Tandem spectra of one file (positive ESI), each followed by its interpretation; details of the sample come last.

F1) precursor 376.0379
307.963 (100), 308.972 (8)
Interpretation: Best ion formula, uncertain: C15H17Cl3N3O2+. This scan alone may not settle the call. Some main peaks are unassigned, so the spectrum may be mixed. RT 54.9 min. CE 35.

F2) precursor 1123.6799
1065.597 (100, C56H82N8NaO11+ (loss of C4H10)), 1066.642 (61, C59H89N5NaO11+ (loss of CH3N3)), 843.475 (59), 844.467 (24), 1105.588 (23), 1106.652 (18, C60H89N7NaO11+ (loss of NH3)), 845.426 (8), 994.516 (7), 1067.614 (7, C56H84N8NaO11+ (loss of C4H8)), 995.625 (5)
Interpretation: Tentatively Aureobasidin A, CCC(C)C1NC(=O)C2CCCN2C(=O)C(Cc2ccccc2)N(C)C(=O)C(Cc2ccccc2)NC(=O)C(C(C)C)N(C)C(=O)C(C(C)CC)OC(=O)C(C(C)(C)O)N(C)C(=O)C(CC(C)C)NC(=O)C(C(C)C)N(C)C1=O or a related isomer (C60H92N8O11, [M+Na]+). This scan alone may not settle the call. (p = 0.68). RT 55.3 min. CE 35.
Chance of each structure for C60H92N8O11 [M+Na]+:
- Aureobasidin A, CCC(C)C1NC(=O)C2CCCN2C(=O)C(Cc2ccccc2)N(C)C(=O)C(Cc2ccccc2)NC(=O)C(C(C)C)N(C)C(=O)C(C(C)CC)OC(=O)C(C(C)(C)O)N(C)C(=O)C(CC(C)C)NC(=O)C(C(C)C)N(C)C1=O 68%
- something else 32%

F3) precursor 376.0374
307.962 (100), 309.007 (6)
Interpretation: The ion is C15H17Cl3N3O2+. This scan alone may not settle the call. Some main peaks are unassigned, so the spectrum may be mixed. RT 55.5 min. CE 35.

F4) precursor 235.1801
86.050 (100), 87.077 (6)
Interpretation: Best ion formula, uncertain: C14H23N2O+. Some main peaks are unassigned, so the spectrum may be mixed. RT 55.6 min. CE 35.

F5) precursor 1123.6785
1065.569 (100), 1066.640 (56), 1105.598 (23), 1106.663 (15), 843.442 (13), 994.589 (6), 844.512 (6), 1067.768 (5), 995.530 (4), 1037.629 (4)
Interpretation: Best ion formula, uncertain: C60H92N8NaO11+. This scan alone may not settle the call. Some main peaks are unassigned, so the spectrum may be mixed. RT 55.8 min. CE 35.

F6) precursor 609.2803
448.216 (100), 397.263 (91, C28H33N2+), 577.271 (27), 396.429 (15), 195.108 (15), 365.277 (14), 368.223 (12, C23H30NO3+), 436.184 (12), 236.229 (8), 395.250 (4)
Interpretation: [M+H]+ of C33H40N2O9; best candidate, uncertain: Reserpine, COC(=O)C1C2CC3c4[nH]c5cc(OC)ccc5c4CCN3CC2CC(OC(=O)c2cc(OC)c(OC)c(OC)c2)C1OC. This scan alone may not settle the call. (p = 0.56). RT 56.0 min. CE 35.
Chance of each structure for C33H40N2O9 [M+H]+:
- Reserpine, COC(=O)C1C2CC3c4[nH]c5cc(OC)ccc5c4CCN3CC2CC(OC(=O)c2cc(OC)c(OC)c(OC)c2)C1OC 56%
- Methoserpidine, COC(=O)C1C2CC3c4[nH]c5ccc(OC)cc5c4CCN3CC2CC(OC(=O)c2cc(OC)c(OC)c(OC)c2)C1OC 5%
- something else 39%

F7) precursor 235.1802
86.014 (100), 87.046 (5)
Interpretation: Best ion formula, uncertain: C14H23N2O+. (p = 0.61). RT 56.3 min. CE 35.

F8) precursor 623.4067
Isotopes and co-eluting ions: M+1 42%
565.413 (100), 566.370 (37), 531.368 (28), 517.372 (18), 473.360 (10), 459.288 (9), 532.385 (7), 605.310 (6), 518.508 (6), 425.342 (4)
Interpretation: Best ion formula, uncertain: C40H56NaO4+. This scan alone may not settle the call. Some main peaks are unassigned, so the spectrum may be mixed. RT 56.3 min. CE 35.

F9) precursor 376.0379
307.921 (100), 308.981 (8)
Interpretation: Best ion formula, uncertain: C15H17Cl3N3O2+. This scan alone may not settle the call. Some main peaks are unassigned, so the spectrum may be mixed. RT 56.5 min. CE 35.

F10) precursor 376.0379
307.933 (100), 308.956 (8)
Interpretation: Best ion formula, uncertain: C15H17Cl3N3O2+. This scan alone may not settle the call. Some main peaks are unassigned, so the spectrum may be mixed. RT 56.6 min. CE 35.

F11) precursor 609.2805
448.197 (100, C23H30NO8+), 397.310 (86), 395.219 (49), 577.319 (25), 449.220 (24), 398.242 (22), 396.446 (21), 195.087 (15, C7H15O6+), 436.117 (13), 365.301 (13)
Interpretation: [M+H]+ of C33H40N2O9; best candidate, uncertain: Reserpine, COC(=O)C1C2CC3c4[nH]c5cc(OC)ccc5c4CCN3CC2CC(OC(=O)c2cc(OC)c(OC)c(OC)c2)C1OC. This scan alone may not settle the call. (p = 0.58). RT 56.7 min. CE 35.
Chance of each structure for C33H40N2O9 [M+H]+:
- Reserpine, COC(=O)C1C2CC3c4[nH]c5cc(OC)ccc5c4CCN3CC2CC(OC(=O)c2cc(OC)c(OC)c(OC)c2)C1OC 58%
- Methoserpidine, COC(=O)C1C2CC3c4[nH]c5ccc(OC)cc5c4CCN3CC2CC(OC(=O)c2cc(OC)c(OC)c(OC)c2)C1OC 11%
- something else 31%

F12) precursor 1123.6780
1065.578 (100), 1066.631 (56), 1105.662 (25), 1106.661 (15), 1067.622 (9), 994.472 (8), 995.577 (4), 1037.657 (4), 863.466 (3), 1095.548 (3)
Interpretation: Best ion formula, uncertain: C60H92N8NaO11+. This scan alone may not settle the call. Some main peaks are unassigned, so the spectrum may be mixed. RT 56.8 min. CE 35.

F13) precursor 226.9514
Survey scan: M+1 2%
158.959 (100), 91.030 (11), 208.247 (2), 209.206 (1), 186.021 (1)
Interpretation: Likely inorganic or metal-containing ion. (p = 0.65). RT 56.8 min. CE 35.

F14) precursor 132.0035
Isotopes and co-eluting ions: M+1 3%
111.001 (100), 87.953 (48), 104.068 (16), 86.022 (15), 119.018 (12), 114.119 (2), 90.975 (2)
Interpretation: Likely inorganic or metal-containing ion. This scan alone may not settle the call. (p = 0.78). RT 56.9 min. CE 35.

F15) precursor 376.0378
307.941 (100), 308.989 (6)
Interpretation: Best ion formula, uncertain: C15H17Cl3N3O2+. This scan alone may not settle the call. Some main peaks are unassigned, so the spectrum may be mixed. RT 57.0 min. CE 35.

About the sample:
Organism listed for the study: Cucurbita maxima
Instrument: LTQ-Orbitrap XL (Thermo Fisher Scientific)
Sample metadata: tissue: fruit; isolate: KDRI2022_SE67_CM0001; treatment: raw
Study: LC-MS analysis of boiled squash
